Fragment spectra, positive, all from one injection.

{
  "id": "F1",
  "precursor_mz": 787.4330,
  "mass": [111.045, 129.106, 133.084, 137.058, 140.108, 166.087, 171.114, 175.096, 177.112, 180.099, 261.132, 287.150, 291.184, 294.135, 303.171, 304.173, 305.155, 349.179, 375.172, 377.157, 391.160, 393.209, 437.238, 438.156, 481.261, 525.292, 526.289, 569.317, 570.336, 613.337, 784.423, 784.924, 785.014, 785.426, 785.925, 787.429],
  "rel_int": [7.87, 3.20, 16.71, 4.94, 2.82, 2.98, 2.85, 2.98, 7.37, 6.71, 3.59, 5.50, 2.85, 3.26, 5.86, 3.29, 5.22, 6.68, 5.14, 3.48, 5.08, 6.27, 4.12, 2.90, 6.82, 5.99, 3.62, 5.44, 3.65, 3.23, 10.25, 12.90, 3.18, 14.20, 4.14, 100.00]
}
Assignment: Fragments with one fitting formula: 140.108 C8H14NO+, 111.045 C6H7O2+. Elutes at 5.2 min.

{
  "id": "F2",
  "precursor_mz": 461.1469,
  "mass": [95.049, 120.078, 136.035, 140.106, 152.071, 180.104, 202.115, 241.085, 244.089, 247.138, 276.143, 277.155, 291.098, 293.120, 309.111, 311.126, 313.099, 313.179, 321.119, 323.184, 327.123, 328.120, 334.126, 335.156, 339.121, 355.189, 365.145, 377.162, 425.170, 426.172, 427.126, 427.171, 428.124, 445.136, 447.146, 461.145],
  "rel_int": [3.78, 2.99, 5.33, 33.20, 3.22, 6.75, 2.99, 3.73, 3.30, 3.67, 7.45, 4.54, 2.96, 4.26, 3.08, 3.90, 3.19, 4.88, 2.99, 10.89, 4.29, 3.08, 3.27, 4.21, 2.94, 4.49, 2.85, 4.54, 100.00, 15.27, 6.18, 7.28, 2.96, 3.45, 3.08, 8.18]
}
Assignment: Likely formula C18H31ClN2O6S ([M+Na]+, ion C18H31ClN2NaO6S+). Class: Carboxylic acids and derivatives. Elutes at 5.3 min.
Peak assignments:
461.145 precursor
425.170 C18H30N2NaO6S+ (loss of HCl)
377.162 C15H31ClN2NaO3S+ (loss of C3O3)
355.189 C14H31N2O6S+
293.120 C16H21O3S+
276.143 C12H22NO6+
180.104 C7H18NO2S+
140.106 C8H14NO+
Chance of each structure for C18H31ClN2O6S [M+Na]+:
CSC1OC(C(NC(=O)C2CC(CC(C)=O)CN2C)C(C)Cl)C(O)C(O)C1O (in silico) (5%)
CSC1OC(C(NC(=O)C2CC(=CCCO)CN2C)C(C)Cl)C(O)C(O)C1O (in silico) (5%)
CSC1OC(C(NC(=O)C2NCC3CCCCOC32)C(C)Cl)C(O)C(O)C1O (3%)
other (87%)

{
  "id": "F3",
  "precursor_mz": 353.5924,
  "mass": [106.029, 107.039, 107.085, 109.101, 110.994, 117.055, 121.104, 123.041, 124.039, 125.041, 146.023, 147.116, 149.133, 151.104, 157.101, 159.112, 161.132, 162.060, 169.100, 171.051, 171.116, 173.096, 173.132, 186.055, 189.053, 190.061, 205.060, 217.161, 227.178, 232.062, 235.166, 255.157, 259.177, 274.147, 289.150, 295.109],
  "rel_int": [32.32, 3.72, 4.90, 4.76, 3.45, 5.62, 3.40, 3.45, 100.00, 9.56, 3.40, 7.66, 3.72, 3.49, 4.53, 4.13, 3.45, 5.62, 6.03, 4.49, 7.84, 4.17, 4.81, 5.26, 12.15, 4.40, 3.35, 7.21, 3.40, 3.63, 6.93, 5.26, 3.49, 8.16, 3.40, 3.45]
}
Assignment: Fragments with one fitting formula: 147.116 C11H15+, 124.039 C6H6NO2+. Elutes at 5.5 min.

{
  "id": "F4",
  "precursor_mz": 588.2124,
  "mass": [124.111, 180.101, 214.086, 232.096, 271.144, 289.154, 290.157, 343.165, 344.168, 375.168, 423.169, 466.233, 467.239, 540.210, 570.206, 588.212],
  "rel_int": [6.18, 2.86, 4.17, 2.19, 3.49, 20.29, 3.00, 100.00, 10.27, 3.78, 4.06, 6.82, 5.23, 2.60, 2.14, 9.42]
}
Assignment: Fragments with one fitting formula: 124.111 C8H14N+. Elutes at 5.5 min.

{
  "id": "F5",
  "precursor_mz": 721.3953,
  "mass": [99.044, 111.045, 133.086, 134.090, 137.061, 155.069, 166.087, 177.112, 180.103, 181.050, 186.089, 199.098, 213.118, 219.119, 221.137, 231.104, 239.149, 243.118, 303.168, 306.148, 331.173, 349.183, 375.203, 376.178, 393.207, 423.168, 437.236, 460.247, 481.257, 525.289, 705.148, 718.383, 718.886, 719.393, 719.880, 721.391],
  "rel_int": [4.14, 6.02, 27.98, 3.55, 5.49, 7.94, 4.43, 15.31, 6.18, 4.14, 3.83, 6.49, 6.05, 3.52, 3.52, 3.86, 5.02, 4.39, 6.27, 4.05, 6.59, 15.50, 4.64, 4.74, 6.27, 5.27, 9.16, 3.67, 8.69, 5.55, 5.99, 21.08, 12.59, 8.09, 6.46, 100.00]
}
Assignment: Tentative composition C43H53N4O6+. Elutes at 5.1 min.
Peak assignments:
721.391 precursor
525.289 C37H37N2O+
460.247 C29H34NO4+
437.236 C30H31NO2+•
423.168 C27H23N2O3+
349.183 C26H23N+•
331.173 C14H25N3O6+•
306.148 C20H20NO2+
231.104 C17H13N+•
213.118 C5H17N4O5+
199.098 C11H11N4+
166.087 C9H12NO2+
155.069 C8H11O3+
99.044 C5H7O2+

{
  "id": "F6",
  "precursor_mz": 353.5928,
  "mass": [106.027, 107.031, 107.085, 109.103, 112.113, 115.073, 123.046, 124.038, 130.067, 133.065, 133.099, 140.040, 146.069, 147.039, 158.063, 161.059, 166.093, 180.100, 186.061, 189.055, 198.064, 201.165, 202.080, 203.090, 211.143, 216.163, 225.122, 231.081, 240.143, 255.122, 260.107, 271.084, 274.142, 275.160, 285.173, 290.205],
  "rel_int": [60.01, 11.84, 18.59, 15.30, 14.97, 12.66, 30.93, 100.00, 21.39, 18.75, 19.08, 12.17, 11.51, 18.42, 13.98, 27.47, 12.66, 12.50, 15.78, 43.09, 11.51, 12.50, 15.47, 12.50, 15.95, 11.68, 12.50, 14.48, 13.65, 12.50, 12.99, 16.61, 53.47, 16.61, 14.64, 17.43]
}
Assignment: Fragments with one fitting formula: 112.113 C7H14N+, 107.085 C8H11+. Elutes at 5.4 min.

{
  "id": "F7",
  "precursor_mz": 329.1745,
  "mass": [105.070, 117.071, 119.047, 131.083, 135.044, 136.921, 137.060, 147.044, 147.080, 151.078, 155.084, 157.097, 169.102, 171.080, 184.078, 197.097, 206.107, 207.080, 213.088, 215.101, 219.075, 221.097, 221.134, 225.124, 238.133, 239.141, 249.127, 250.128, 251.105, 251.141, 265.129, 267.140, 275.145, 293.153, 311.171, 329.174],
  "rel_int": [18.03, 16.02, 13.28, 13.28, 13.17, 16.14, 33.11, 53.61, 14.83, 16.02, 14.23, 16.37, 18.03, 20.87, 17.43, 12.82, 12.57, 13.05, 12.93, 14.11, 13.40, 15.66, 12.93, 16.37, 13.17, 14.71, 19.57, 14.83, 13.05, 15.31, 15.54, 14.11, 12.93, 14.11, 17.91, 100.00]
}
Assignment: Likely formula C20H24O4 ([M+H]+, ion C20H25O4+). Elutes at 5.5 min.

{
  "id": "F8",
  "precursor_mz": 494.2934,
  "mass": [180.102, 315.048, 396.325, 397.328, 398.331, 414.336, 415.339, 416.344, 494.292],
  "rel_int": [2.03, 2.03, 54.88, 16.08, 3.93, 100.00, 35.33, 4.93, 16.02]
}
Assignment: Likely formula C27H43NO5S ([M+H]+, ion C27H44NO5S+). Elutes at 5.5 min.
Peak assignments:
494.292 precursor
414.336 C27H44NO2+ (loss of SO3)
396.325 C27H42NO+ (loss of H2O4S)

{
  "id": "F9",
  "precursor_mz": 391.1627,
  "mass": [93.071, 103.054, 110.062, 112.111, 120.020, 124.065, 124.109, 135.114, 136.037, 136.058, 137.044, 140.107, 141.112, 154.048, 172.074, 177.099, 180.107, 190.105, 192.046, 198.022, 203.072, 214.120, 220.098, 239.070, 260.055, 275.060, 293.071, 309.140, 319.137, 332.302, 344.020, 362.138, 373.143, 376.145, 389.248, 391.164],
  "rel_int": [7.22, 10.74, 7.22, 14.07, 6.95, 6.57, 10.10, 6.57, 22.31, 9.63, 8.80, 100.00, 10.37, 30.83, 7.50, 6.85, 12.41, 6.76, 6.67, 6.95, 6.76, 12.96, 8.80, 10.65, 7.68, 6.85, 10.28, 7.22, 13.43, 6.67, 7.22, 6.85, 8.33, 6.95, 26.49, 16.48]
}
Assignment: Tentative composition C21H24N2NaO4+. Elutes at 5.3 min.
Peak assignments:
391.164 precursor
239.070 C15H11O3+
214.120 C12H17NNaO+
177.099 C8H14N2NaO+
172.074 C11H10NO+
140.107 C8H14NO+
136.037 C5H7NNaO2+
124.109 C6H15NNa+
103.054 C8H7+

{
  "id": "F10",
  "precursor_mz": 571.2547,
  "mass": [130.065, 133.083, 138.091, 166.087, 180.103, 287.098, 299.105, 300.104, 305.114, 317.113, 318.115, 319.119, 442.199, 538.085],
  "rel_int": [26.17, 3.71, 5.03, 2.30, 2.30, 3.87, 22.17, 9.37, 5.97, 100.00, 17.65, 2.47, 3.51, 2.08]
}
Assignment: Likely formula C32H34N4O6 ([M+H]+, ion C32H35N4O6+). Elutes at 5.4 min.
Peak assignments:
317.113 C16H17N2O5+
305.114 C15H17N2O5+
138.091 C8H12NO+
130.065 C9H8N+

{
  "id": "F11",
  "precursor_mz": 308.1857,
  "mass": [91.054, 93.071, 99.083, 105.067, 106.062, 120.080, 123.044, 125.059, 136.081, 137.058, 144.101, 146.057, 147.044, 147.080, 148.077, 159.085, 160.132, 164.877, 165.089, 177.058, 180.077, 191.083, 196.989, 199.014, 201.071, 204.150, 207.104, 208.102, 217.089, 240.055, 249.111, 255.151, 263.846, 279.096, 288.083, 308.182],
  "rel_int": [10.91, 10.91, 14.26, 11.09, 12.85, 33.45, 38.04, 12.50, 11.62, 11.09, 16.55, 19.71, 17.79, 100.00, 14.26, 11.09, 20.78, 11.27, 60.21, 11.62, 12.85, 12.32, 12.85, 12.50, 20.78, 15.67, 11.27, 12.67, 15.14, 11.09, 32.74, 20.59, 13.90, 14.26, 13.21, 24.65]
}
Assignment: Tentative composition C17H26NO4+. Elutes at 5.0 min.

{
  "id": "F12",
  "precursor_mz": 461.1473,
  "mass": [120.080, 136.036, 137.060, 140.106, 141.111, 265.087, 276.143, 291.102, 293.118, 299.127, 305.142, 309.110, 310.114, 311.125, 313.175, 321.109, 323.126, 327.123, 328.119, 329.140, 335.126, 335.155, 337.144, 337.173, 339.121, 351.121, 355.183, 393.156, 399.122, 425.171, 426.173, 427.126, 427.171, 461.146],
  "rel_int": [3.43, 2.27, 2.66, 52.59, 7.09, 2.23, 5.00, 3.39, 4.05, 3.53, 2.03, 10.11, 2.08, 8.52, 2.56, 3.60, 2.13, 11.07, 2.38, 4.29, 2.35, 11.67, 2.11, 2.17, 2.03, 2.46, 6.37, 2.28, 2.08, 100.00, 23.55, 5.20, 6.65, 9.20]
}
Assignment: Likely formula C18H31ClN2O6S ([M+Na]+, ion C18H31ClN2NaO6S+). Class: Carboxylic acids and derivatives. Elutes at 5.2 min.
Peak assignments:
461.146 precursor
425.171 C18H30N2NaO6S+ (loss of HCl)
355.183 C15H28N2NaO6+
335.155 C15H28ClN2O2S+
140.106 C8H14NO+
Chance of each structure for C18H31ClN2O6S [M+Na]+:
CSC1OC(C(NC(=O)C2CC(CC(C)=O)CN2C)C(C)Cl)C(O)C(O)C1O (in silico) (5%)
CSC1OC(C(NC(=O)C2CC(=CCCO)CN2C)C(C)Cl)C(O)C(O)C1O (in silico) (5%)
CSC1OC(C(NC(=O)C2NCC3CCCCOC32)C(C)Cl)C(O)C(O)C1O (3%)
other (87%)

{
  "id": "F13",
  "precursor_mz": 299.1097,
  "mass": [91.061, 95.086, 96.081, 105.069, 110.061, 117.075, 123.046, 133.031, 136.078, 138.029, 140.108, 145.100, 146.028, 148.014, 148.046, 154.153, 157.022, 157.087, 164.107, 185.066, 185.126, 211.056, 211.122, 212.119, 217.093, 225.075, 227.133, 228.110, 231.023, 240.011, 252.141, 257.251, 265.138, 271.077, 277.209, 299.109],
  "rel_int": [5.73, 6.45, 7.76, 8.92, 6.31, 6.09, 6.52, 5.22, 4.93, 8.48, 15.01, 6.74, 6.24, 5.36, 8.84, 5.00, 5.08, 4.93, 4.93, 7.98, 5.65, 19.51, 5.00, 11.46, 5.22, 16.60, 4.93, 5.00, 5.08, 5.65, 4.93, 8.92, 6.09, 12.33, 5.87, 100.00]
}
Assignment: Tentative composition C12H20NaO7+. Elutes at 5.3 min.

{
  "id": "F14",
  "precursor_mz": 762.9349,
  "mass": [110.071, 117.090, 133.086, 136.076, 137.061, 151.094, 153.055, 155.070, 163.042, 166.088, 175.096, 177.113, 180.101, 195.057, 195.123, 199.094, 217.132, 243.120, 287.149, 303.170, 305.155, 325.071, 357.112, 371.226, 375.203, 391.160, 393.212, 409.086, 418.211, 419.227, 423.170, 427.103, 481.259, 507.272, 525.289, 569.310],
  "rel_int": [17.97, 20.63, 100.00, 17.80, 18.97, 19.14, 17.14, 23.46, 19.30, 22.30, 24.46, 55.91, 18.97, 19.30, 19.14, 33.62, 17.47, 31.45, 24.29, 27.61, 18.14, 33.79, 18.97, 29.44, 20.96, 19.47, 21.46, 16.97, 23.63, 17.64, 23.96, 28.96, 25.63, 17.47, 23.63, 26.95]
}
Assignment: Fragments with one fitting formula: 153.055 C8H9O3+, 136.076 C8H10NO+, 133.086 C6H13O3+. Elutes at 5.2 min.

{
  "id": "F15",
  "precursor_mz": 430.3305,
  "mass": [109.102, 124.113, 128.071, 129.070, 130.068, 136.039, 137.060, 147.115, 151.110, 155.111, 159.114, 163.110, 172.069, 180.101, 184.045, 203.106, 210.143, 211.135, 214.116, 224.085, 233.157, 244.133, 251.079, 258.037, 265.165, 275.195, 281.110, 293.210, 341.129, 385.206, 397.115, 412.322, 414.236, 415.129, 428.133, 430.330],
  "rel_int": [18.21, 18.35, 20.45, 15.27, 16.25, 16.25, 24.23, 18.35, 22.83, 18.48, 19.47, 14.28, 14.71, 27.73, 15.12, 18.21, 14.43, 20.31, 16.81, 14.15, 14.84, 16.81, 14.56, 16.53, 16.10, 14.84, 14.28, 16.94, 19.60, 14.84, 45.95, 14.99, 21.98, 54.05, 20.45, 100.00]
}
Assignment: Tentative composition C27H44NO3+. Much of the strong signal is not assigned to this ion. Elutes at 5.5 min.

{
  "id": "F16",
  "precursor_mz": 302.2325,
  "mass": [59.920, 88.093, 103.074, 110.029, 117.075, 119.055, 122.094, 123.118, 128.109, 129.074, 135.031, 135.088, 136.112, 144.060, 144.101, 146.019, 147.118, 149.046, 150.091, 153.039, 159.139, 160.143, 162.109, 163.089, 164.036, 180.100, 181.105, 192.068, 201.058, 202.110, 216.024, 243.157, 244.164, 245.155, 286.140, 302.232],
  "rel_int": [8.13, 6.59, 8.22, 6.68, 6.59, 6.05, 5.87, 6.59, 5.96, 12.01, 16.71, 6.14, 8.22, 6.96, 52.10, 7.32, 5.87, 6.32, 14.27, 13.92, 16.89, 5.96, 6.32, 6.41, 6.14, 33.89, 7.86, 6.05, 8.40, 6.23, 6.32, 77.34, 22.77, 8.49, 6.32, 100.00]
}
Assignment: A weak lead: CAR 9:0, C16H31NO4, [M+H]+. Elutes at 5.6 min.

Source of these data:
Organisms in the study include: Homo sapiens, Rattus norvegicus
Acquired on: maXis
Preparation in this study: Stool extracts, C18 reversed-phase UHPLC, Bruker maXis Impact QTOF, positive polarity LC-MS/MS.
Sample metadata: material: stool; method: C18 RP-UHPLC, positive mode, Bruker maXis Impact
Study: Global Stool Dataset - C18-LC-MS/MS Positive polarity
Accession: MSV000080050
